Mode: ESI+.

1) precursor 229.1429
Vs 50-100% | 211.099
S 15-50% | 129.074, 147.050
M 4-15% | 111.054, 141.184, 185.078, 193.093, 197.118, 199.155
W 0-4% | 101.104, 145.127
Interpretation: Tentative composition C12H21O4+. A better scan would help confirm this. Much of the strong signal is not assigned to this ion. Observed at 8.5 min.

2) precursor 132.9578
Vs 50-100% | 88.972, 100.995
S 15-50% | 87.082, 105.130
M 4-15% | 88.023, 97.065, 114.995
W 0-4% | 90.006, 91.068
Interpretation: Likely inorganic or metal-containing ion. A better scan would help confirm this. (p = 0.70). Observed at 8.5 min.

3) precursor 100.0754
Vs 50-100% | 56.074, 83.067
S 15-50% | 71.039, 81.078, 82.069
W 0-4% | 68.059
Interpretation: Tentative composition C5H10NO+. A better scan would help confirm this. Much of the strong signal is not assigned to this ion. Observed at 8.5 min.

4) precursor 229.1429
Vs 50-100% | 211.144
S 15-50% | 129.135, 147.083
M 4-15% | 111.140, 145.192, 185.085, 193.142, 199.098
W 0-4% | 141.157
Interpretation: Tentative composition C12H21O4+. A better scan would help confirm this. Much of the strong signal is not assigned to this ion. Observed at 8.5 min.

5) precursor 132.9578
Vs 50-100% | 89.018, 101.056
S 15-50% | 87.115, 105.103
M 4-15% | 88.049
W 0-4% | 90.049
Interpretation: Likely inorganic or metal-containing ion. A better scan would help confirm this. (p = 0.65). Observed at 8.6 min.

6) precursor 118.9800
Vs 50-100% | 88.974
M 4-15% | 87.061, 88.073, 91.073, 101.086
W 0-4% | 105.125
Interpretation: Likely inorganic or metal-containing ion. A better scan would help confirm this. (p = 0.78). Observed at 8.6 min.

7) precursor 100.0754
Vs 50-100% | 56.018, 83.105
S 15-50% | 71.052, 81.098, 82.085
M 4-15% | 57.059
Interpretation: Tentative composition C5H10NO+. A better scan would help confirm this. Much of the strong signal is not assigned to this ion. Observed at 8.6 min.

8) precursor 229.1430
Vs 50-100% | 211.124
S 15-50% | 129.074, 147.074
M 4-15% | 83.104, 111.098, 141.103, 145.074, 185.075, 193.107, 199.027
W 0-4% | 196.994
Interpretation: Tentative composition C12H21O4+. A better scan would help confirm this. Much of the strong signal is not assigned to this ion. Observed at 8.6 min.

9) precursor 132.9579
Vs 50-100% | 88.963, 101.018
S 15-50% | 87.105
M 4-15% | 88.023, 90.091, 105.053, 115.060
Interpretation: Likely inorganic or metal-containing ion. A better scan would help confirm this. (p = 0.68). Observed at 8.6 min.

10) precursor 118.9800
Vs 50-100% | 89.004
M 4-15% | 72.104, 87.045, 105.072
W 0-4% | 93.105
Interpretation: Likely inorganic or metal-containing ion. A better scan would help confirm this. (p = 0.78). Observed at 8.6 min.

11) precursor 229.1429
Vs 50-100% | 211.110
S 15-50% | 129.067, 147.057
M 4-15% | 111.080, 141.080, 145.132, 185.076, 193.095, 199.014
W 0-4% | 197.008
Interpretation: Composition C12H21O4+; not identified further. A better scan would help confirm this. Much of the strong signal is not assigned to this ion. Observed at 8.6 min.

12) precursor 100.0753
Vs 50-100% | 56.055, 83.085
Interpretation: Tentative composition C5H10NO+. Much of the strong signal is not assigned to this ion. Observed at 8.6 min.

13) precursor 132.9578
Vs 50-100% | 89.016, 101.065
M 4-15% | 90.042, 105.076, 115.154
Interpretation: Likely inorganic or metal-containing ion. A better scan would help confirm this. (p = 0.70). Observed at 8.6 min.

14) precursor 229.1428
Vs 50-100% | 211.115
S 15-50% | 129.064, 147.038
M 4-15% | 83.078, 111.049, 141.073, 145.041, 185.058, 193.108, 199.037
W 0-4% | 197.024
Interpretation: Tentative composition C12H21O4+. A better scan would help confirm this. Much of the strong signal is not assigned to this ion. Observed at 8.6 min.

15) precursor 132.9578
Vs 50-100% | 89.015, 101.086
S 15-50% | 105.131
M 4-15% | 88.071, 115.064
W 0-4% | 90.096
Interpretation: Likely inorganic or metal-containing ion. A better scan would help confirm this. (p = 0.67). Observed at 8.6 min.

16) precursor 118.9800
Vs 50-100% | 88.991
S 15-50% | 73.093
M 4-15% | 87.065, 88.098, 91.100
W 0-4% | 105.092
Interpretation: Likely inorganic or metal-containing ion. A better scan would help confirm this. (p = 0.78). Observed at 8.6 min.

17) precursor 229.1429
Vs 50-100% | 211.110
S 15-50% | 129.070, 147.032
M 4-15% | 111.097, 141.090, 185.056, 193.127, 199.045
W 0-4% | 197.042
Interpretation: Tentative composition C12H21O4+. A better scan would help confirm this. Much of the strong signal is not assigned to this ion. Observed at 8.6 min.

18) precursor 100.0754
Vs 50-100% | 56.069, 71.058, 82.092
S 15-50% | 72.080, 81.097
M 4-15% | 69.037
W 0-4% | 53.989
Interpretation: Mass differences fit CO to 72.080. Tentative composition C5H10NO+. A better scan would help confirm this. Much of the strong signal is not assigned to this ion. Observed at 8.6 min.

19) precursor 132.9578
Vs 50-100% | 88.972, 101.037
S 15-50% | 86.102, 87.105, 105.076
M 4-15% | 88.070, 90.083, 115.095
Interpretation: Likely inorganic or metal-containing ion. A better scan would help confirm this. (p = 0.68). Observed at 8.6 min.

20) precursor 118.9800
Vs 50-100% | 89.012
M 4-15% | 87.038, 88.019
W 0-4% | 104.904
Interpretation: Likely inorganic or metal-containing ion. A better scan would help confirm this. (p = 0.78). Observed at 8.6 min.

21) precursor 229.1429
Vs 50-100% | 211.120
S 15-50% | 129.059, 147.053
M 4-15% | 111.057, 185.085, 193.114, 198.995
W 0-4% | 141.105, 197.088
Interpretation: Composition C12H21O4+; not identified further. A better scan would help confirm this. Much of the strong signal is not assigned to this ion. Observed at 8.6 min.

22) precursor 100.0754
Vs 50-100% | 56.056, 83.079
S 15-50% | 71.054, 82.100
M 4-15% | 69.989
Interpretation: Tentative composition C5H10NO+. Much of the strong signal is not assigned to this ion. Observed at 8.6 min.

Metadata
Sample origin: Homo sapiens
Acquired on: LTQ Orbitrap Velos (Thermo Scientific)
Study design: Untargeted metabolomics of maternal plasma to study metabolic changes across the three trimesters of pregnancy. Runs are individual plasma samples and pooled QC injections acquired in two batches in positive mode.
Material: maternal plasma
Study: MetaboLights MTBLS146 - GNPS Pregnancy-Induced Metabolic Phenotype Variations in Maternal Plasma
